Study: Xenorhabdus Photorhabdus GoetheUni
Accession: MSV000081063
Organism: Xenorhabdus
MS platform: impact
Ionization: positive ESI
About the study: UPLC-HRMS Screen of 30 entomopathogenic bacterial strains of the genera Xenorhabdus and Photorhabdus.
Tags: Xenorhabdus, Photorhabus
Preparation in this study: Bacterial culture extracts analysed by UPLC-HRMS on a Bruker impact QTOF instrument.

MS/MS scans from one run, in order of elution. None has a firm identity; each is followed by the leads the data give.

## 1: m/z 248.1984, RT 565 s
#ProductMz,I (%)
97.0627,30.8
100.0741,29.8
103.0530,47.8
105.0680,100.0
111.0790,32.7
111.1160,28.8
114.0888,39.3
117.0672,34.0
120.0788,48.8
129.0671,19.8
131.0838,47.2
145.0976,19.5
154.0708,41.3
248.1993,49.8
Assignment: Tentatively 10-phenyldecanamide, NC(=O)CCCCCCCCCc1ccccc1 (C16H25NO, [M+H]+). A better scan would help confirm this.
Chance of each structure for C16H25NO [M+H]+: 10-phenyldecanamide, NC(=O)CCCCCCCCCc1ccccc1, p=60%; not listed, p=40%
Peak formulas, by exact mass: 248.1993: C16H26NO+ (precursor); 131.0838: C10H11+; 120.0788: C8H10N+; 111.1160: C8H15+; 111.0790: C7H11O+; 105.0680: C8H9+; 103.0530: C8H7+; 100.0741: C5H10NO+

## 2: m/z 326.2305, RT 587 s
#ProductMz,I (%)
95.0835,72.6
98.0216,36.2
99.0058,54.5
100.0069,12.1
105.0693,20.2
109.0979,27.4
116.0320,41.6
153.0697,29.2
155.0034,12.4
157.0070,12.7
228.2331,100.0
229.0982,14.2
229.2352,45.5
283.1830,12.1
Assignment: Tentative composition C18H32NO4+. Some main peaks are unassigned, so the spectrum may be mixed.

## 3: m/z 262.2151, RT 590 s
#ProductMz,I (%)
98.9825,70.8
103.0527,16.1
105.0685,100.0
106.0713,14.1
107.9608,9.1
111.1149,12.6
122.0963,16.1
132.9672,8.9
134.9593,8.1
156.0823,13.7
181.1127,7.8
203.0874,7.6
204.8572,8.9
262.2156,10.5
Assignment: C17H28NO+; most likely C17H27NO as [M+H]+. No structure assigned.
Chance of each structure for C17H27NO [M+H]+: N-(2-phenylethyl)nonanamide, CCCCCCCCC(=O)NCCc1ccccc1 (in silico), p=12%; not listed, p=88%
Peak formulas, by exact mass: 262.2156: C17H28NO+ (precursor); 122.0963: C8H12N+; 111.1149: C8H15+; 105.0685: C8H9+; 103.0527: C8H7+

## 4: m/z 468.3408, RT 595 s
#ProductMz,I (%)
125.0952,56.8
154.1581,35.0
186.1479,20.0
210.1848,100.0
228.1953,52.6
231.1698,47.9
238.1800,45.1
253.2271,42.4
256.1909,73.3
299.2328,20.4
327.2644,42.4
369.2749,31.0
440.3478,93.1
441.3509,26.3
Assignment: Tentative composition C25H46N3O5+. This ion alone may not settle the call.

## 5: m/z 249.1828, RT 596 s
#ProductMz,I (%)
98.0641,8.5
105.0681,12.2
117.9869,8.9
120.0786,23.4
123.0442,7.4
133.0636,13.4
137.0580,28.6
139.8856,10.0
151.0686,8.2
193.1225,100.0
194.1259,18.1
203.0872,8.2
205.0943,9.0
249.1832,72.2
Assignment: Tentative composition C16H25O2+. A better scan would help confirm this.

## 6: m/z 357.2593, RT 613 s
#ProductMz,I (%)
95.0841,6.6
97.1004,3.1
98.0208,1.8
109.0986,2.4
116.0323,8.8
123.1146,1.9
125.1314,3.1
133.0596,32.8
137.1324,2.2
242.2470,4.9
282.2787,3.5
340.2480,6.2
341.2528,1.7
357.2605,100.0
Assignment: Small ions: 125.1314 C9H17+, 116.0323 C4H6NO3+, 97.1004 C7H13+, 95.0841 C7H11+.

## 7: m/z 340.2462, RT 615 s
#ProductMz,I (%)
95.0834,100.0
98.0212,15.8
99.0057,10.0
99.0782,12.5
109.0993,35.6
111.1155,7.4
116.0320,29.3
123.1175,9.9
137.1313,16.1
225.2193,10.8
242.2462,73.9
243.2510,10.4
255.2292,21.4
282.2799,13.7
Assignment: Composition C19H34NO4+; not identified further. This ion alone may not settle the call. Some main peaks are unassigned, so the spectrum may be mixed.

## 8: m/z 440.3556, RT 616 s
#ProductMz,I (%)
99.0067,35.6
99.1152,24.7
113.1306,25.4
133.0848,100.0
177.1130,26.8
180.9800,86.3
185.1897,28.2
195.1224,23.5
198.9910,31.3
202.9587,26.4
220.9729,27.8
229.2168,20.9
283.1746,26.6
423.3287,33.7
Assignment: Tentative composition C22H50NO7+.

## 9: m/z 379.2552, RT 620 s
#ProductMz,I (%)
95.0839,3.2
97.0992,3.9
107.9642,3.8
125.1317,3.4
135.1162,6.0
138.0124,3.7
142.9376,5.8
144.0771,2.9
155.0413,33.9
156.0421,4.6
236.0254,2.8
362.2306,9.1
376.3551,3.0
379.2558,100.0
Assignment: Tentative composition C19H36N2NaO4+. Likely class: Carboxylic acids and derivatives.
Peak formulas, by exact mass: 379.2558: C19H36N2NaO4+ (precursor); 155.0413: C4H8N2NaO3+; 144.0771: C8H11NNa+; 135.1162: C10H15+; 125.1317: C9H17+; 95.0839: C7H11+

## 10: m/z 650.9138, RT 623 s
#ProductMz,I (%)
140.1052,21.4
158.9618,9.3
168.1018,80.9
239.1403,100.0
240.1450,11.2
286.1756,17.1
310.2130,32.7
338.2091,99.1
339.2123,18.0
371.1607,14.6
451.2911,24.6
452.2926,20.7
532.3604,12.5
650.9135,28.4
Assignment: No annotation.

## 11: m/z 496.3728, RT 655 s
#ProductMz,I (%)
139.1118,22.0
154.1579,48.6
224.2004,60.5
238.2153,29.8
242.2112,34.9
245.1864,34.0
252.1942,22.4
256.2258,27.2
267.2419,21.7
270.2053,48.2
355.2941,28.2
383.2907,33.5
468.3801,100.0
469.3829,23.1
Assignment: Composition C27H50N3O5+; not identified further.

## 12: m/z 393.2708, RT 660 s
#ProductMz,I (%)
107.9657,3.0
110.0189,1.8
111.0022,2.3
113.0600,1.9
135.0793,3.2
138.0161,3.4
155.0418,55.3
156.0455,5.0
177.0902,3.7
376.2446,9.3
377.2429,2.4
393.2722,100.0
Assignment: Neutral losses: NH3 to 376.2446. Ranked ion formulas (unconfirmed): C20H38N2NaO4+ (49% of fragment height). The first would be C20H38N2O4 as [M+Na]+. Assuming C20H38N2NaO4+: fragment formulas: 376.2446 C20H35NNaO4+, 177.0902 C11H13O2+, 155.0418 C4H8N2NaO3+, 135.0793 C9H11O+.

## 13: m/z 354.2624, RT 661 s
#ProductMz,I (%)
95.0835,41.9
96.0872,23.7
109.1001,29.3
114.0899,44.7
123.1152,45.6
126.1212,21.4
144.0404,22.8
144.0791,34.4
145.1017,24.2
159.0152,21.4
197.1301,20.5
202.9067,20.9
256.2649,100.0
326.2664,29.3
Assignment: Tentative composition C20H36NO4+. Some main peaks are unassigned, so the spectrum may be mixed.

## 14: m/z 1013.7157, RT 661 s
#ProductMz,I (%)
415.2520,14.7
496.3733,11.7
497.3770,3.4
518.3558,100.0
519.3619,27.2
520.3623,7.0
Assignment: [2M+Na]+ of C27H49N3O5; a weak lead is Xefoampeptide B, CCCCCCCC1CC(=O)NC(CC(C)C)C(=O)NC(CC(C)C)C(=O)NC(C(C)C)C(=O)O1 or something close to it. This ion alone may not settle the call.

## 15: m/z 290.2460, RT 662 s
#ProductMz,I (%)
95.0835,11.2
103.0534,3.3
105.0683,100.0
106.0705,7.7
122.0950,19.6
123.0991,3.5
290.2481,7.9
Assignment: Ranked ion formulas (unconfirmed): C19H32NO+ (39% of fragment height). The first would be C19H31NO as [M+H]+. Assuming C19H32NO+: assigned ions: 122.0950 C8H12N+, 105.0683 C8H9+.

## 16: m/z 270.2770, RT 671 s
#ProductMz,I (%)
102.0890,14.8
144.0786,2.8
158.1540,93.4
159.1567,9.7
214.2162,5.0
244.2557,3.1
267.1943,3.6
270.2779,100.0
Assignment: Composition C17H36NO+; not identified further. A better scan would help confirm this.

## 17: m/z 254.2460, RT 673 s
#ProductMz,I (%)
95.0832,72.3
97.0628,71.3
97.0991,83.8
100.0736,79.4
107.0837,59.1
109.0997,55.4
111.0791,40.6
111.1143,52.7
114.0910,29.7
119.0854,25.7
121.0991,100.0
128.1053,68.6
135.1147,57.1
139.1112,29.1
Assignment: Composition C16H32NO+; not identified further.

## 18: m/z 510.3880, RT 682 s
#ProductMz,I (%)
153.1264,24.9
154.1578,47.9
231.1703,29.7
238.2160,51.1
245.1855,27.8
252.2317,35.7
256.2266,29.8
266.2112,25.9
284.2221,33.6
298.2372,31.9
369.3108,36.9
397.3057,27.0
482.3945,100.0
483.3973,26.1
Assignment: Composition C28H52N3O5+; not identified further. This ion alone may not settle the call.

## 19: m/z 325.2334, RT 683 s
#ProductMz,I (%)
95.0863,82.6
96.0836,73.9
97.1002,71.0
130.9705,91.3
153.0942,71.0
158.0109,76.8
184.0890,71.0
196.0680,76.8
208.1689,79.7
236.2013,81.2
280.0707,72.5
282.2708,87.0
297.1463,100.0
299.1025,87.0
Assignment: Tentative composition C17H34NaO4+. This ion alone may not settle the call. Some main peaks are unassigned, so the spectrum may be mixed.

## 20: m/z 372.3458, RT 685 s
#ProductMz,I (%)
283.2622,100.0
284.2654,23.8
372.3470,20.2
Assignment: [M]+ of C22H46NO3; a weak lead is 2-hexadecanoyloxyethyl-(2-hydroxyethyl)-dimethylazanium, CCCCCCCCCCCCCCCC(=O)OCC[N+](C)(C)CCO or something close to it. A better scan would help confirm this.
Chance of each structure for C22H46NO3 [M]+: 2-hexadecanoyloxyethyl-(2-hydroxyethyl)-dimethylazanium, CCCCCCCCCCCCCCCC(=O)OCC[N+](C)(C)CCO, p=57%; not listed, p=43%
Peak formulas, by exact mass: 372.3470: C22H46NO3+ (precursor); 283.2622: C18H35O2+

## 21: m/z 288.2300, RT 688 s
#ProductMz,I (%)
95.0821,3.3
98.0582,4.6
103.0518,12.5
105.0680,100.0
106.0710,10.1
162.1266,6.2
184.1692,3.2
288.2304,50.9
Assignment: Tentative composition C19H30NO+.
Peak formulas, by exact mass: 288.2304: C19H30NO+ (precursor); 162.1266: C11H16N+; 105.0680: C8H9+; 98.0582: C5H8NO+

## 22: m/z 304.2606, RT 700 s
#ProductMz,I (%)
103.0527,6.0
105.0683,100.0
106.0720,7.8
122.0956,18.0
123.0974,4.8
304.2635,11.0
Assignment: [M+H]+ of C20H33NO; probably Phenylethylamide 303.3, CCCCCCCCCCCC(=O)NCCc1ccccc1 or a near isomer. Likely class: Fatty Acyls.
Chance of each structure for C20H33NO [M+H]+: Phenylethylamide 303.3, CCCCCCCCCCCC(=O)NCCc1ccccc1, p=79%; not listed, p=21%
Peak formulas, by exact mass: 304.2635: C20H34NO+ (precursor); 122.0956: C8H12N+; 105.0683: C8H9+; 103.0527: C8H7+

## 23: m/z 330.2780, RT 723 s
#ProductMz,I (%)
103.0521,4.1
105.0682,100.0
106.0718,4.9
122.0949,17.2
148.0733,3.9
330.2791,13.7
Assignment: Ranked ion formulas (unconfirmed): C22H36NO+ (48% of fragment height). Assuming C22H36NO+: peaks explained: 122.0949 C8H12N+, 105.0682 C8H9+.

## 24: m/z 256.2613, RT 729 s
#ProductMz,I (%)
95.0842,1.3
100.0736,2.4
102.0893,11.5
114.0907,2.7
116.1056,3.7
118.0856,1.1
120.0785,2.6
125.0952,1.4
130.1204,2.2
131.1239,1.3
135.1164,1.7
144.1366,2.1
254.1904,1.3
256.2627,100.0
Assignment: Tentative composition C16H34NO+. A better scan would help confirm this.

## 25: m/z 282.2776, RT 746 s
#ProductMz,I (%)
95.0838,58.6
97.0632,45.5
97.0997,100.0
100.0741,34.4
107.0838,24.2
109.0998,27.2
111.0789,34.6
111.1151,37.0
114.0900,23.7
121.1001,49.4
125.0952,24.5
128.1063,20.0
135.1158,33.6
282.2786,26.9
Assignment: Composition C18H36NO+; not identified further.
Peak formulas, by exact mass: 282.2786: C18H36NO+ (precursor); 135.1158: C10H15+; 128.1063: C7H14NO+; 125.0952: C8H13O+; 121.1001: C9H13+; 114.0900: C6H12NO+; 111.1151: C8H15+; 111.0789: C7H11O+; 109.0998: C8H13+; 107.0838: C8H11+; 100.0741: C5H10NO+; 97.0997: C7H13+; 97.0632: C6H9O+; 95.0838: C7H11+

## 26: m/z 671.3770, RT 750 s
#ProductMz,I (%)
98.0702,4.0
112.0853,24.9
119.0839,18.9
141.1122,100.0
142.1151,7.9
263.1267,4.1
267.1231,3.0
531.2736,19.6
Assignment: Small ions: 119.0839 C9H11+, 112.0853 C5H10N3+.

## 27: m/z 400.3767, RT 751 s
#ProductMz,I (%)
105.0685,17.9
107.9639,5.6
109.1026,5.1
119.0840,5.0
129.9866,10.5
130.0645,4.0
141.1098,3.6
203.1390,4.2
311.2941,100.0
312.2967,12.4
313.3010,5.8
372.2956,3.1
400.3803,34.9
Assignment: Tentative composition C24H50NO3+.

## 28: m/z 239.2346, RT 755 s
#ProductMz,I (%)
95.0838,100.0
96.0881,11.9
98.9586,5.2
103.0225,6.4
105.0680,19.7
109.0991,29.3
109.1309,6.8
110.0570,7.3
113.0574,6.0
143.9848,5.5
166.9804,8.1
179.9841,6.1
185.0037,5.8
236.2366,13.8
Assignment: C16H31O+; most likely C16H30O as [M+H]+. No structure assigned. A better scan would help confirm this.
Chance of each structure for C16H30O [M+H]+: Muscone, CC1CCCCCCCCCCCCC(=O)C1, p=23%; not listed, p=77%
Peak formulas, by exact mass: 95.0838: C7H11+

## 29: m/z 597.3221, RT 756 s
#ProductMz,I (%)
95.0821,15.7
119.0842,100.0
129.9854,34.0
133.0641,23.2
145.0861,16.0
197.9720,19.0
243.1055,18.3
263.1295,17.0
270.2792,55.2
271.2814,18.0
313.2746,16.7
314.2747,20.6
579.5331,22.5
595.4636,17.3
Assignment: Small ions: 119.0842 C9H11+.
